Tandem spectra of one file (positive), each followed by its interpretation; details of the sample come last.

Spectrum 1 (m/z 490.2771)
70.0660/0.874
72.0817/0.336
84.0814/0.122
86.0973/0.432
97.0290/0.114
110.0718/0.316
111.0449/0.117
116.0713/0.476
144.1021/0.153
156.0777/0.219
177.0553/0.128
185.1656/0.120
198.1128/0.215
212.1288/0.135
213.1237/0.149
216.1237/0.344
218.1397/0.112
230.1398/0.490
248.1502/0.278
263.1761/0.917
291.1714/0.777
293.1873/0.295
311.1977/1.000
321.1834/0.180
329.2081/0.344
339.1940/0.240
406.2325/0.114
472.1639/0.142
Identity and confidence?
Small ions: 156.0777 C6H10N3O2+, 116.0713 C5H10NO2+, 111.0449 C6H7O2+, 110.0718 C5H8N3+, 97.0290 C5H5O2+, 86.0973 C5H12N+, 84.0814 C5H10N+, 72.0817 C4H10N+, 70.0660 C4H8N+. Formula: undetermined. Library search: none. RT = 398 s

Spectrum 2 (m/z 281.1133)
70.0661/0.052 C4H8N+
72.0816/0.041 C4H10N+
86.0973/0.037
88.0400/0.054 C3H6NO2+
99.0559/0.039
110.0719/0.042
120.0814/0.146 C8H10N+
122.0606/0.441 C7H8NO+
164.1073/0.056 C10H14NO+
166.0868/0.150 C9H12NO2+
173.0713/0.044 C10H9N2O+
175.0872/0.073 C10H11N2O+
199.0877/0.036
200.0711/0.070 C12H10NO2+ loss of CH7NO3
203.0830/0.054 C11H11N2O2+ loss of C2H6O3
210.1130/0.067 C11H16NO3+ loss of C2HNO2
217.0977/0.046 C12H13N2O2+ loss of CH2O2 + H2O
221.0934/0.045 C11H13N2O3+ loss of C2H4O2
227.0821/0.088 C13H11N2O2+ loss of 3 H2O
235.1094/0.065 C12H15N2O3+ loss of CH2O2
235.1447/0.315
236.1276/0.039
245.0925/0.225 C13H13N2O3+ loss of 2 H2O
245.1282/0.049
254.1391/0.071
263.1036/1.000 C13H15N2O4+ loss of H2O
263.1382/0.136
281.1162/0.184 C13H17N2O5+ (precursor)
Identity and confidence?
[M+H]+ of C13H16N2O5; probably Asp-Phe, NC(CC(=O)O)C(=O)NC(Cc1ccccc1)C(=O)O or a near isomer. RT = 399 s.
Ranked candidates for C13H16N2O5 [M+H]+: Asp-Phe, NC(CC(=O)O)C(=O)NC(Cc1ccccc1)C(=O)O: 78%; not listed: 22%

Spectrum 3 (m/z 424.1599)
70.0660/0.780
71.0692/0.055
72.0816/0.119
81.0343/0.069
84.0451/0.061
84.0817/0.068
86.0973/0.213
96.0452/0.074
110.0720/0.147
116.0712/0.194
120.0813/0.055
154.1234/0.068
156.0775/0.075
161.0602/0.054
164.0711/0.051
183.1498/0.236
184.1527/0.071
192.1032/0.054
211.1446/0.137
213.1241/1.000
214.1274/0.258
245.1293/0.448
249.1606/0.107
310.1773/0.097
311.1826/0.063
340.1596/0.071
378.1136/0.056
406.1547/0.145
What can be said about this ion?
Small ions: 156.0775 C6H10N3O2+, 154.1234 C9H16NO+, 120.0813 C8H10N+, 116.0712 C5H10NO2+, 110.0720 C5H8N3+, 96.0452 C5H6NO+, 86.0973 C5H12N+, 84.0817 C5H10N+, 84.0451 C4H6NO+, 81.0343 C5H5O+, 72.0816 C4H10N+, 70.0660 C4H8N+. Formula: undetermined. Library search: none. RT = 399 s

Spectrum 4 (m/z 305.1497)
58.0660/0.019
70.0660/0.034
72.0816/0.042 C4H10N+
84.0451/0.016
84.0815/0.047 C5H10N+
86.0972/0.083 C5H12N+
100.0764/0.720 C5H10NO+
110.0717/0.020
112.0764/0.023
116.0712/0.101 C5H10NO2+
128.0711/0.057 C6H10NO2+
130.0868/0.071 C6H12NO2+
132.1024/0.116 C6H14NO2+
144.1025/0.020
146.0815/1.000 C6H12NO3+
147.0851/0.020
156.0658/0.041 C7H10NO3+
158.1181/0.072 C8H16NO2+
210.1132/0.117 C11H16NO3+ loss of C5H5NO
213.1605/0.023
215.1397/0.071
241.0969/0.017
241.1553/0.063
259.1067/0.047
259.1658/0.312
287.1638/0.060
288.1243/0.022
305.1513/0.307 C16H21N2O4+ (precursor)
Best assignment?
Best ion formula, uncertain: C16H21N2O4+. RT = 399 s

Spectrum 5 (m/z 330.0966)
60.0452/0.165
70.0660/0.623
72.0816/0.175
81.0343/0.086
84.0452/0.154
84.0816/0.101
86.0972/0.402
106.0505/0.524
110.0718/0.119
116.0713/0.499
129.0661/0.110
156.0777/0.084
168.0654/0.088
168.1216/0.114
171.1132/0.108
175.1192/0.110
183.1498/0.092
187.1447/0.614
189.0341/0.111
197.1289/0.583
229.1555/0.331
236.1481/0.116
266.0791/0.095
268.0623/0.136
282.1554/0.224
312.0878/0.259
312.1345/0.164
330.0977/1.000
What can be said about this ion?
Losses from the precursor: H2O to 312.0878. Small ions: 156.0777 C6H10N3O2+, 129.0661 C5H9N2O2+, 116.0713 C5H10NO2+, 110.0718 C5H8N3+, 106.0505 C3H8NO3+, 86.0972 C5H12N+, 84.0816 C5H10N+, 84.0452 C4H6NO+, 81.0343 C5H5O+, 72.0816 C4H10N+, 70.0660 C4H8N+, 60.0452 C2H6NO+. Formula: undetermined. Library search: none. RT = 399 s

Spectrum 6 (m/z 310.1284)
70.0659/0.251 C4H8N+
86.0973/0.176 C5H12N+
96.0451/0.589 C5H6NO+
97.0291/0.110 C5H5O2+
102.0558/0.114 C4H8NO2+
110.0718/0.079
120.0661/0.209 C4H10NO3+
120.0809/0.094 C8H10N+
121.0292/0.087 C7H5O2+
121.0654/0.112 C8H9O+
122.0606/0.181 C7H8NO+
150.0918/0.221 C9H12NO+
151.0966/0.182 C6H15O4+
163.0873/0.342
166.0869/0.143 C9H12NO2+
174.0919/0.087 C11H12NO+
177.0553/0.376 C10H9O3+
178.0587/0.652
181.0972/0.098
204.1025/0.101 C12H14NO2+
213.1241/0.196
248.0922/0.191 C13H14NO4+ loss of C2H6O2
264.1228/0.219
265.1198/0.087
274.1104/0.099
282.1345/0.406 C14H20NO5+ loss of CO
292.1235/0.378
310.1302/1.000 C15H20NO6+ (precursor)
Identity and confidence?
Best ion formula, uncertain: C15H20NO6+. This scan alone may not settle the call. RT = 399 s

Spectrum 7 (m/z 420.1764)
70.0660/0.131 C4H8N+
72.0816/0.059 C4H10N+
81.0344/0.047 C5H5O+
84.0451/0.026
84.0815/0.025
86.0973/0.079 C5H12N+
96.0449/0.019
97.0292/0.024
102.0554/0.021
110.0720/0.063 C5H8N3+
111.0444/0.019
116.0711/0.037
121.0653/0.024
130.0868/0.022
149.0602/1.000 C9H9O2+
156.0780/0.037
176.0927/0.038
178.0871/0.025
221.1296/0.039
224.0792/0.019
228.1030/0.023
231.1150/0.027
259.1075/0.071
288.0976/0.160 C11H16N2O7+•
349.0829/0.020
402.1679/0.083 C20H24N3O6+ loss of H2O
403.1563/0.020
420.1778/0.721 C20H26N3O7+ (precursor)
What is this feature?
Best ion formula, uncertain: C20H26N3O7+. RT = 399 s

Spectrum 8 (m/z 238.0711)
70.0660/0.061 C4H8N+
81.0342/0.085 C5H5O+
84.0452/0.156 C4H6NO+
98.0608/0.155 C5H8NO+
109.0290/0.595 C6H5O2+
114.0556/0.385 C5H8NO2+
120.0814/0.093 C8H10N+
124.0400/0.069 C6H6NO2+
142.0504/1.000 C6H8NO3+ loss of C5H4O2
144.0659/0.079
164.0711/0.259 C9H10NO2+ loss of C2H2O3
171.0238/0.099
174.0919/0.057
174.1283/0.147
178.0872/0.075
192.0663/0.340 C10H10NO3+ loss of CH2O2
192.1025/0.256
192.1393/0.359
193.0858/0.293
194.1179/0.058
196.0971/0.077
215.0136/0.251
215.0817/0.051
220.0613/0.158 C11H10NO4+ loss of H2O
220.0976/0.232
220.1334/0.121
233.0245/0.177
238.0720/0.404 C11H12NO5+ (precursor)
Annotation?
[M+H]+ of C11H11NO5; a weak lead is O=C(CN1C(=O)CCC1C(=O)O)c1ccco1 or something close to it. Class: Carboxylic acids and derivatives. RT = 399 s.
Ranked candidates for C11H11NO5 [M+H]+: O=C(CN1C(=O)CCC1C(=O)O)c1ccco1: 33%; not listed: 67%

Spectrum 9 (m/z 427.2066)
70.0660/0.376 C4H8N+
72.0816/0.098 C4H10N+
84.0815/0.057 C5H10N+
86.0972/0.143 C5H12N+
96.0451/0.066 C5H6NO+
110.0720/0.084
116.0712/0.077 C5H10NO2+
120.0813/0.301 C8H10N+
154.0869/0.160 C8H12NO2+
155.0906/0.077
156.0779/0.076
177.0551/0.162 C10H9O3+
196.0971/0.108 C10H14NO3+
198.0923/0.097 C13H12NO+
213.1240/0.055 C10H17N2O3+
227.1394/0.074 C11H19N2O3+
230.1185/0.085 C14H16NO2+
246.1139/0.056 C14H16NO3+
252.1435/0.081
264.1227/0.106
265.1554/0.412 C14H21N2O3+
297.1618/0.084 C18H21N2O2+
343.1661/1.000 C19H23N2O4+ loss of CH8O4
355.1669/0.063 C20H23N2O4+ loss of H8O4
373.1769/0.164 C20H25N2O5+ loss of 3 H2O
391.1886/0.227 C20H27N2O6+ loss of 2 H2O
409.2023/0.059
427.2090/0.294 C20H31N2O8+ (precursor)
Best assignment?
Ion C20H31N2O8+, likely [M+H]+ of C20H30N2O8; structure open. This scan alone may not settle the call. RT = 399 s

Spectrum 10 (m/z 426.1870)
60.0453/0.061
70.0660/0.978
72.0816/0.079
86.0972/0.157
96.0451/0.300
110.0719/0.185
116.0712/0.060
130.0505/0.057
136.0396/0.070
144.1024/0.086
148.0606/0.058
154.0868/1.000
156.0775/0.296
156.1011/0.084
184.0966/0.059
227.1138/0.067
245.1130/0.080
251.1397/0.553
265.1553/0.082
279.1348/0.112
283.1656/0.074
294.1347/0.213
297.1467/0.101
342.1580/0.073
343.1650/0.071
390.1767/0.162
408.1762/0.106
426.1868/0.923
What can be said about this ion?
Losses from the precursor: C5H7NO3 to 297.1467. Candidate ion formulas, none certain: C19H28N3O8+ (85% of fragment height). Top candidate: [M+H]+ of C19H27N3O8. Assuming C19H28N3O8+: fragments: 297.1467 C14H21N2O5+, 294.1347 C15H20NO5+, 283.1656 C14H23N2O4+, 279.1348 C14H19N2O4+, 265.1553 C14H21N2O3+, 251.1397 C13H19N2O3+, 227.1138 C8H19O7+, 156.0775 C6H10N3O2+, 154.0868 C8H12NO2+, 148.0606 C5H10NO4+, 144.1024 C7H14NO2+, 136.0396 C7H6NO2+, 130.0505 C5H8NO3+, 116.0712 C5H10NO2+, 110.0719 C5H8N3+, 96.0451 C5H6NO+, 86.0972 C5H12N+, 72.0816 C4H10N+, 70.0660 C4H8N+, 60.0453 C2H6NO+. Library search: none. RT = 399 s

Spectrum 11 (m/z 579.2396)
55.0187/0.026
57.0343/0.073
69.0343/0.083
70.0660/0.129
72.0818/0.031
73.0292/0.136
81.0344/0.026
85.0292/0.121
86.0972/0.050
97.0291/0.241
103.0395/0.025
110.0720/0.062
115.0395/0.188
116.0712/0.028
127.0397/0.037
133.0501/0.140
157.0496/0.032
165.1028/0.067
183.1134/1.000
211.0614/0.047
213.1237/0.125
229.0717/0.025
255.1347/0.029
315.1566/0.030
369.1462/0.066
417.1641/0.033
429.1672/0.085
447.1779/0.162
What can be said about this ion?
Small ions: 165.1028 C9H13N2O+, 133.0501 C5H9O4+, 115.0395 C5H7O3+, 110.0720 C5H8N3+, 97.0291 C5H5O2+, 85.0292 C4H5O2+, 73.0292 C3H5O2+, 70.0660 C4H8N+, 69.0343 C4H5O+, 57.0343 C3H5O+. Formula: undetermined. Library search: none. RT = 399 s

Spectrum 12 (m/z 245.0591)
70.0659/1.000 C4H8N+
72.0816/0.044 C4H10N+
81.0342/0.026
86.0606/0.018
86.0972/0.031
91.0550/0.031
120.0813/0.073 C8H10N+
130.0657/0.028
130.0867/0.027
142.0326/0.423 C6H8NOS+
142.0869/0.017
148.0609/0.025
157.0765/0.014
158.0966/0.013
170.0276/0.136 C7H8NO2S+ loss of C2H5NO2
175.0873/0.086
181.0984/0.013
184.1008/0.013
185.0918/0.014
185.1087/0.015
187.1232/0.013
199.0551/0.027
199.1243/0.170
203.0824/0.074
215.1189/0.044
217.1348/0.027
227.0502/0.016
227.1197/0.122
Best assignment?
Best ion formula, uncertain: C9H13N2O4S+. RT = 400 s

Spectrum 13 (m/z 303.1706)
70.0659/0.091 C4H8N+
72.0816/0.071 C4H10N+
81.0342/0.101 C5H5O+
86.0972/0.071 C5H12N+
96.0450/0.030
105.0705/0.104 C8H9+
110.0719/0.095
112.0764/0.031
112.1126/0.056 C7H14N+
126.0920/0.038
127.0395/0.038
134.0969/0.112 C9H12N+
136.1127/0.045 C9H14N+
142.0867/0.034
144.1025/0.046 C7H14NO2+
156.0773/0.039
158.1180/1.000 C8H16NO2+
161.1079/0.092 C10H13N2+
162.0915/0.027
164.1073/0.038
176.1313/0.046
177.1392/0.268 C11H17N2+
231.1501/0.039
243.1134/0.033
257.1289/0.050 C15H17N2O2+ loss of C2H6O
257.1857/0.055
285.1253/0.040
303.1721/0.454 C17H23N2O3+ (precursor)
Annotation?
Best ion formula, uncertain: C17H23N2O3+. RT = 400 s

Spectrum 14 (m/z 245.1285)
70.0659/0.827 C4H8N+
72.0816/0.035 C4H10N+
81.0342/0.036 C5H5O+
86.0609/0.014
86.0971/0.030
91.0549/0.032
120.0813/0.059 C8H10N+
130.0655/0.031
130.0865/0.024
142.0326/0.356
142.0867/0.015
148.0608/0.023
157.0770/0.013
170.0276/0.115
175.0871/0.083 C10H11N2O+ loss of C4H6O
181.0979/0.013
184.0996/0.012
185.0911/0.013
185.1090/0.015
187.1234/0.014
199.0549/0.026
199.1242/0.144 C13H15N2+ loss of CH2O2
203.0822/0.087 C11H11N2O2+ loss of C3H6
215.1186/0.038 C13H15N2O+ loss of CH2O
217.1345/0.027
227.0512/0.013
227.1198/0.112 C14H15N2O+ loss of H2O
245.1305/1.000 C14H17N2O2+ (precursor)
What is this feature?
Ion C14H17N2O2+, likely [M+H]+ of C14H16N2O2; structure open. RT = 400 s.
Ranked candidates for C14H16N2O2 [M+H]+: cyclo(L-Phe-D-Pro), O=C1NC(Cc2ccccc2)C(=O)N2CCCC12: 43%; not listed: 57%

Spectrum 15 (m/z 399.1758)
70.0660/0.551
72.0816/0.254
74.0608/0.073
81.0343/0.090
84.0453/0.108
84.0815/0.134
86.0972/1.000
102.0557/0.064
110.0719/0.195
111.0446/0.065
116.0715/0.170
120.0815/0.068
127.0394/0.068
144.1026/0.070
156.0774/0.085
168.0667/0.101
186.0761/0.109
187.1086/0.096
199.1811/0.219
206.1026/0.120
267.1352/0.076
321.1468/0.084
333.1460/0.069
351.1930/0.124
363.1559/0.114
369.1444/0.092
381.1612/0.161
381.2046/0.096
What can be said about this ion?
Losses from the precursor: 2 H2O to 363.1559. Candidate ion formulas, none certain: C18H27N2O8+ (78% of fragment height). Top candidate: [M+H]+ of C18H26N2O8. Assuming C18H27N2O8+: main product ions: 363.1559 C18H23N2O6+, 333.1460 C17H21N2O5+, 321.1468 C16H21N2O5+, 267.1352 C13H19N2O4+, 206.1026 C8H16NO5+, 199.1811 C11H23N2O+, 187.1086 C8H15N2O3+, 186.0761 C8H12NO4+, 168.0667 C8H10NO3+, 144.1026 C7H14NO2+, 127.0394 C6H7O3+, 120.0815 C8H10N+, 116.0715 C5H10NO2+, 111.0446 C6H7O2+, 102.0557 C4H8NO2+, 86.0972 C5H12N+, 84.0815 C5H10N+, 84.0453 C4H6NO+, 81.0343 C5H5O+, 74.0608 C3H8NO+, 72.0816 C4H10N+, 70.0660 C4H8N+. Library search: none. RT = 400 s

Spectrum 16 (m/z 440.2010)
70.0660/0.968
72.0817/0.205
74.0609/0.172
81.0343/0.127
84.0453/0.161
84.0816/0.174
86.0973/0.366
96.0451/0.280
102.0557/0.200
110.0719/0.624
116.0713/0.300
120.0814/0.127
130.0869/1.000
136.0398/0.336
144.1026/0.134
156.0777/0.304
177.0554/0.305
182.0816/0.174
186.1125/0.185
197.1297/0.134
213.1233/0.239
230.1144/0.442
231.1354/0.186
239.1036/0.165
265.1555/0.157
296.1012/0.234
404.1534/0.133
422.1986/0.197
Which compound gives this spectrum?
Small ions: 156.0777 C6H10N3O2+, 144.1026 C7H14NO2+, 130.0869 C6H12NO2+, 120.0814 C8H10N+, 116.0713 C5H10NO2+, 110.0719 C5H8N3+, 102.0557 C4H8NO2+, 96.0451 C5H6NO+, 86.0973 C5H12N+, 84.0816 C5H10N+, 84.0453 C4H6NO+, 81.0343 C5H5O+, 74.0609 C3H8NO+, 72.0817 C4H10N+, 70.0660 C4H8N+. Formula: undetermined. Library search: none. RT = 400 s

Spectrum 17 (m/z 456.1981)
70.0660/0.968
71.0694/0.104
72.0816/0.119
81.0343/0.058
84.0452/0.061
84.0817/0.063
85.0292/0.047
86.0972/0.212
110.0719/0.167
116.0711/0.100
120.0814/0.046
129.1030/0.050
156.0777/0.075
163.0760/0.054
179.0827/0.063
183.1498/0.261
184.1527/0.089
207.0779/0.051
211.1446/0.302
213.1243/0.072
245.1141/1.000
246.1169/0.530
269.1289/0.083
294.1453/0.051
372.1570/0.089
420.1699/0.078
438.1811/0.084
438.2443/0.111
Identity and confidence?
Small ions: 156.0777 C6H10N3O2+, 129.1030 C6H13N2O+, 116.0711 C5H10NO2+, 110.0719 C5H8N3+, 86.0972 C5H12N+, 84.0817 C5H10N+, 84.0452 C4H6NO+, 81.0343 C5H5O+, 72.0816 C4H10N+, 70.0660 C4H8N+. Candidate ion formulas, none certain: C20H30N3O9+ (79% of fragment height). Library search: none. RT = 400 s

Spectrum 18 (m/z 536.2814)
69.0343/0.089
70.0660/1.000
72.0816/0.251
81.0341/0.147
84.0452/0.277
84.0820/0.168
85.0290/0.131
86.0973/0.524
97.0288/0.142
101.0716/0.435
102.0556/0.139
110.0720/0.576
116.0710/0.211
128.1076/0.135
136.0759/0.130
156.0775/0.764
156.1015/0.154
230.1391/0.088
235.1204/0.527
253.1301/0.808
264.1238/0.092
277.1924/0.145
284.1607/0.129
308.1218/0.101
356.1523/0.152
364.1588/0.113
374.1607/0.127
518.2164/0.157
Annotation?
Small ions: 156.0775 C6H10N3O2+, 128.1076 C7H14NO+, 116.0710 C5H10NO2+, 110.0720 C5H8N3+, 102.0556 C4H8NO2+, 101.0716 C4H9N2O+, 97.0288 C5H5O2+, 86.0973 C5H12N+, 85.0290 C4H5O2+, 84.0452 C4H6NO+, 81.0341 C5H5O+, 72.0816 C4H10N+, 70.0660 C4H8N+, 69.0343 C4H5O+. Formula: undetermined. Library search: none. RT = 400 s

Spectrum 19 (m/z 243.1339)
70.0660/0.231 C4H8N+
72.0816/0.155 C4H10N+
84.0452/0.326 C4H6NO+
84.0816/0.194 C5H10N+
86.0972/0.646 C5H12N+
88.0766/0.090 C4H10NO+
129.0664/0.130 C5H9N2O2+
130.0506/0.069 C5H8NO3+
130.0867/0.055 C6H12NO2+
132.1024/0.327 C6H14NO2+
141.1028/0.069 C7H13N2O+
144.1024/0.070 C7H14NO2+ loss of C4H5NO2
146.0969/0.051 C10H12N+ loss of CH7NO4
149.1079/0.083 C9H13N2+ loss of C2H6O4
175.0188/0.049
197.0594/0.061
197.1290/0.473 C10H17N2O2+ loss of CH2O2
198.0922/0.048
198.1126/0.131 C10H16NO3+ loss of CH3NO
198.1323/0.107
202.0869/0.485
215.0825/1.000
215.1402/0.049 C10H19N2O3+ loss of CO
216.0849/0.069
220.0976/0.211
225.0686/0.270
225.1221/0.065
243.1354/0.394 C11H19N2O4+ (precursor)
Identity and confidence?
Composition C11H19N2O4+; not identified further. RT = 401 s

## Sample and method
Source given for the study: cereal vinegar sediment (food)
Acquired on: Q Exactive HF-X
Study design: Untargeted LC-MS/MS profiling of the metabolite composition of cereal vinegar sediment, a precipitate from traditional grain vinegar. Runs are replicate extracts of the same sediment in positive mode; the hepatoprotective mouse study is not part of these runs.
Extract: 80% methanol
Material: cereal vinegar sediment
Method: positive mode, HSS T3, Q Exactive HF-X
Data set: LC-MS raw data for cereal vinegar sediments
